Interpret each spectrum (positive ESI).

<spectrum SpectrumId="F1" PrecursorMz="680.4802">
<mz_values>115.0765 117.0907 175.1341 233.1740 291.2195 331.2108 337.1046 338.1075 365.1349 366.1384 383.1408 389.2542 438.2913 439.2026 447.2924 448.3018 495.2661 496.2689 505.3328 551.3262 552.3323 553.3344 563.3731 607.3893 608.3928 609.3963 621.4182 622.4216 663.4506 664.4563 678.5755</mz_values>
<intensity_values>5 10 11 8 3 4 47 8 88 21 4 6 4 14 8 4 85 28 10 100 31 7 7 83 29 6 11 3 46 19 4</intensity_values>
<assignment>"" "" "C12H17N+•" "" "" "" "" "" "" "" "" "" "" "C26H32O4P+" "" "" "C30H40O4P+" "" "" "C34H48O4P+" "" "" "" "C38H56O4P+" "" "" "" "" "C42H64O4P+" "" ""</assignment>
</spectrum>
[M+NH4]+ of C42H63O4P, probably Tris(2,4-di-tert-butylphenyl)phosphate, CC(C)(C)c1ccc(OP(=O)(Oc2ccc(C(C)(C)C)cc2C(C)(C)C)Oc2ccc(C(C)(C)C)cc2C(C)(C)C)c(C(C)(C)C)c1. This scan alone may not settle the call. RT 12.6 min.
Candidates for C42H63O4P [M+NH4]+, with the chance of each: Tris(2,4-di-tert-butylphenyl)phosphate, CC(C)(C)c1ccc(OP(=O)(Oc2ccc(C(C)(C)C)cc2C(C)(C)C)Oc2ccc(C(C)(C)C)cc2C(C)(C)C)c(C(C)(C)C)c1 0.71; other 0.29

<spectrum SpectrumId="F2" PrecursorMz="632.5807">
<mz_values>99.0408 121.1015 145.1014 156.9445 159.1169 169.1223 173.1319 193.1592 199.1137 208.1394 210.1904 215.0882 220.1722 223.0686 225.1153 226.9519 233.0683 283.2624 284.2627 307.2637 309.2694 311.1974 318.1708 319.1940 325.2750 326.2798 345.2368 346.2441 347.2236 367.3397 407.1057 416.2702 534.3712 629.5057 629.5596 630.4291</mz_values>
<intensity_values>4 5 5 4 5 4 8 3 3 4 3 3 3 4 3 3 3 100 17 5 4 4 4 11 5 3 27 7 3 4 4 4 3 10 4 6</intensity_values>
<assignment>"" "C9H13+" "C11H13+" "" "C12H15+" "" "C13H17+" "" "" "" "" "" "" "" "" "" "" "C18H35O2+" "" "C20H35O2+" "" "" "" "" "" "" "" "" "" "" "" "" "" "" "" ""</assignment>
</spectrum>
Tentatively CCCCCCCCCCCCCCCC(=O)OCCOCCOCCOCCOCCCCCCCCCCCCC or a related isomer (C37H74O6, [M+NH4]+). Likely class: Fatty Acyls. This scan alone may not settle the call. RT 12.3 min.
Candidates for C37H74O6 [M+NH4]+, with the chance of each: CCCCCCCCCCCCCCCC(=O)OCCOCCOCCOCCOCCCCCCCCCCCCC 0.36; other 0.64

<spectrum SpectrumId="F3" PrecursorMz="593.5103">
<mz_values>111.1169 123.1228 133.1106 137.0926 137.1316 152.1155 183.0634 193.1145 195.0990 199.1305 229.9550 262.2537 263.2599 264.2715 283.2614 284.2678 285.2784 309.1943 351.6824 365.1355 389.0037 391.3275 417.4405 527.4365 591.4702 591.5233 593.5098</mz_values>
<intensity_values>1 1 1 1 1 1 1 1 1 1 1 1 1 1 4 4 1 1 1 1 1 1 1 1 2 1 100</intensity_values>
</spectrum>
Ion formula probably C35H70NaO5+. This ion alone may not settle the call. RT 12.2 min.

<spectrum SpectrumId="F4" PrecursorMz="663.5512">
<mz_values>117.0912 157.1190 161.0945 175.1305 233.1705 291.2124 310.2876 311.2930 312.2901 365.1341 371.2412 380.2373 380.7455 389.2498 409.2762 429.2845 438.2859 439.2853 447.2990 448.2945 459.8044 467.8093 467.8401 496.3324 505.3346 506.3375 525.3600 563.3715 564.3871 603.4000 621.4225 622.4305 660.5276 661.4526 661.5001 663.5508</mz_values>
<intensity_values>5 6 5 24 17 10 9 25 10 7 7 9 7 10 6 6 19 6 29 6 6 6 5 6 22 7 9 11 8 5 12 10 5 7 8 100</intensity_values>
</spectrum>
Ion formula probably C41H75O6+. This scan alone may not settle the call. Some main peaks are unassigned, so the spectrum may be mixed. RT 12.4 min.

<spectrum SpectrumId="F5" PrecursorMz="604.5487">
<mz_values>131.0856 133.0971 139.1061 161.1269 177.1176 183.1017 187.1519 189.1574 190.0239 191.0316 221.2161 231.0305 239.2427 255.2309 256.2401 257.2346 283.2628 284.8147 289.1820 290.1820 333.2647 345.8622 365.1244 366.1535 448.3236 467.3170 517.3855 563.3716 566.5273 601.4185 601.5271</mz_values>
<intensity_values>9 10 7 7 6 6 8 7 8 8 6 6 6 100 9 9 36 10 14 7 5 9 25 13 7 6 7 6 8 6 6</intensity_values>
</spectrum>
Small ions: 131.0856 C10H11+. Formula candidates: C35H74NO6+ 0.23. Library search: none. RT 12.5 min.

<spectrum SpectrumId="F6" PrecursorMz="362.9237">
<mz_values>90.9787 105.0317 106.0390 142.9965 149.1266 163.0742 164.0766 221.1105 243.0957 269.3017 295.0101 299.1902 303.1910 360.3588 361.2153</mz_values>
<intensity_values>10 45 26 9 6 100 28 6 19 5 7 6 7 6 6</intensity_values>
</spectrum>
Small ions: 142.9965 C5H3O5+, 106.0390 C5H4N3+. No confident formula. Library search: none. RT 12.3 min.

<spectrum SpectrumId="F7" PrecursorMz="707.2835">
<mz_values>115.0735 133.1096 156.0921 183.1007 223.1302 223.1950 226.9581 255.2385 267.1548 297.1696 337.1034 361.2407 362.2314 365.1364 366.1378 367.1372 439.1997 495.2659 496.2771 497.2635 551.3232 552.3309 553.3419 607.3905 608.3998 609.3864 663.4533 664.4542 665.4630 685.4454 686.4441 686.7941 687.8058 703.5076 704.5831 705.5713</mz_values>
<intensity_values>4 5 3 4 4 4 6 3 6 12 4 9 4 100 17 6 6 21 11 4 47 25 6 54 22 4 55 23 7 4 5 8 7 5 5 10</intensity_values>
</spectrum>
Ion formula probably C40H44NaO10+. This scan alone may not settle the call. RT 12.6 min.

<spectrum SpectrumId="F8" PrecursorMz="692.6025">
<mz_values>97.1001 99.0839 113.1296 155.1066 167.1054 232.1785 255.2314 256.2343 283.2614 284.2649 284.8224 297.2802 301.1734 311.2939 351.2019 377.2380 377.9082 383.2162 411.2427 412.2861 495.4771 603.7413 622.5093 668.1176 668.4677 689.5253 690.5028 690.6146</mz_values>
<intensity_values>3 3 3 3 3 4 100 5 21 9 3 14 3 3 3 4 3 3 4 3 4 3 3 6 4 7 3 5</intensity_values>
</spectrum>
Formula candidates: C39H82NO8+ 0.21. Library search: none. RT 12.3 min.

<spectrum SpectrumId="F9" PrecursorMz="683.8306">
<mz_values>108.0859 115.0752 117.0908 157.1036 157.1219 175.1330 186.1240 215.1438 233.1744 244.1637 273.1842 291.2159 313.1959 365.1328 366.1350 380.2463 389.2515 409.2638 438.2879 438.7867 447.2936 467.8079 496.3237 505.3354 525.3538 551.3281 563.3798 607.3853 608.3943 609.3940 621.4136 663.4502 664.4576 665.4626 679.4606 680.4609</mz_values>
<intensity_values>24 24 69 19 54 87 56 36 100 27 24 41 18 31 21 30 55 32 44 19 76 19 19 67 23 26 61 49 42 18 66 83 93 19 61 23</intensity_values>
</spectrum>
Small ions: 157.1219 C9H17O2+, 117.0908 C6H13O2+, 115.0752 C6H11O2+. No confident formula. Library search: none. RT 12.7 min.

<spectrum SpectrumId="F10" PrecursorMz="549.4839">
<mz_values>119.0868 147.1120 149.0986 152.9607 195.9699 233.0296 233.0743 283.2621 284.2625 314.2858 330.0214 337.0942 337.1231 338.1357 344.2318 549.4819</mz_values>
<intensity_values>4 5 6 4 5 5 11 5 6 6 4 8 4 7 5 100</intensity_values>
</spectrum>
Ion formula probably C33H66NaO4+. This ion alone may not settle the call. RT 12.8 min.

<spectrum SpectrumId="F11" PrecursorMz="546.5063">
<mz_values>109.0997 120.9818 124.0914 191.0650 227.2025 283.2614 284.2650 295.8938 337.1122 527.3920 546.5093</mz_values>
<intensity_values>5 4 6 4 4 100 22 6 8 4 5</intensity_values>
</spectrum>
Formula candidates: C32H68NO5+ 0.11. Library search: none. RT 12.5 min.

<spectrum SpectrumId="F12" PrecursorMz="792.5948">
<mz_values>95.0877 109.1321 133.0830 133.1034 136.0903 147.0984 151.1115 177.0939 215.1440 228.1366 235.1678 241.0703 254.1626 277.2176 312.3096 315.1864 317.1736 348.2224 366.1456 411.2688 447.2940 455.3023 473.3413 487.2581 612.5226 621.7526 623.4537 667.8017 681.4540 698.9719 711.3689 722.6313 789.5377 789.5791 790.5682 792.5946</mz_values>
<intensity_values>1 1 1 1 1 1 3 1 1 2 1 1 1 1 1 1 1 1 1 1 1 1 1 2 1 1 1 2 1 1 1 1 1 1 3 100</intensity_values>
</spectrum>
Ion formula C44H83NNaO9+; adduct and structure open. This ion alone may not settle the call. RT 12.1 min.

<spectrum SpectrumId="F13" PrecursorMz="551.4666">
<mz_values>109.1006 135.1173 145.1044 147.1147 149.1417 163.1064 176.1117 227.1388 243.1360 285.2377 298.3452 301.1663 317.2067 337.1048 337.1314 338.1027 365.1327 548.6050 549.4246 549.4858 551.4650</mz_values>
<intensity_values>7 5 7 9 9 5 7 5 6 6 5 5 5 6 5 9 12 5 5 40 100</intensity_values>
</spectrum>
Small ions: 163.1064 C6H15N2O3+, 109.1006 C8H13+. No confident formula. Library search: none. RT 12.4 min.

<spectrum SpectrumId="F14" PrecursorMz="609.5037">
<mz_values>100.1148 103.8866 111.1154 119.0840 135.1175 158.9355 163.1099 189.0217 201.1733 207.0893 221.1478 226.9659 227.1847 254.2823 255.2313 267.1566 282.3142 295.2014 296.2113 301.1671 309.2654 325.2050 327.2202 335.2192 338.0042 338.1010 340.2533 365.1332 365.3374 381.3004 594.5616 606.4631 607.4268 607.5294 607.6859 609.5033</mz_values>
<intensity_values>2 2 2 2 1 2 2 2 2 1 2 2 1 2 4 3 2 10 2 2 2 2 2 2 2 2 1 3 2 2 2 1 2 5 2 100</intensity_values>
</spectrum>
Ion formula probably C37H69O6+. This scan alone may not settle the call. RT 12.7 min.

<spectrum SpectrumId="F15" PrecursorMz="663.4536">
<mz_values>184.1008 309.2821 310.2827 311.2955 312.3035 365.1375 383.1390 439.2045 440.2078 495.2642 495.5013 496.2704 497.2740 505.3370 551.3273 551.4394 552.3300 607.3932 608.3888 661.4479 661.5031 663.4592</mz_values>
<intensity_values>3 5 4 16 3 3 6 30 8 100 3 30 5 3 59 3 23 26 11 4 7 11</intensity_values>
<assignment>"" "" "" "" "" "" "C22H24O4P+" "" "" "C30H40O4P+" "" "" "" "" "C34H48O4P+" "" "" "" "" "" "" "precursor"</assignment>
</spectrum>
[M+H]+ of C42H63O4P, probably Tris(2,4-di-tert-butylphenyl)phosphate, CC(C)(C)c1ccc(OP(=O)(Oc2ccc(C(C)(C)C)cc2C(C)(C)C)Oc2ccc(C(C)(C)C)cc2C(C)(C)C)c(C(C)(C)C)c1. Likely class: Organic phosphoric acids and derivatives. RT 12.6 min.
Candidates for C42H63O4P [M+H]+, with the chance of each: Tris(2,4-di-tert-butylphenyl)phosphate, CC(C)(C)c1ccc(OP(=O)(Oc2ccc(C(C)(C)C)cc2C(C)(C)C)Oc2ccc(C(C)(C)C)cc2C(C)(C)C)c(C(C)(C)C)c1 0.82; other 0.18

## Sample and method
Organism: Homo sapiens
MS platform: maXis
Study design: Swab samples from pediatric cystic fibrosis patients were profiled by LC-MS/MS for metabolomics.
Method: maXis LC-MS/MS
Clinical group: pediatric cystic fibrosis
Project: Pediatric CF samples
Accession: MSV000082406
